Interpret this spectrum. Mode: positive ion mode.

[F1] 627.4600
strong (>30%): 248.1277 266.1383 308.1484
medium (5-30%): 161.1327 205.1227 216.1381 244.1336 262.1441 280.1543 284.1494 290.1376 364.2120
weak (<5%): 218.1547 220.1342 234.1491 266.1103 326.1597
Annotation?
Best ion formula, uncertain: C37H64NaO6+. This ion alone may not settle the call. Much of the strong signal is not assigned to this ion. RT 5.8 min.

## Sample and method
Organism: Zea mays, Bacillus subtilis
Mass spectrometer: Q-Exactive
Preparation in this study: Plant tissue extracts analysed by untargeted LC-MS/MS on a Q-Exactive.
Material: root
Time: time point T4
Project: Corn Time Laps II
Accession: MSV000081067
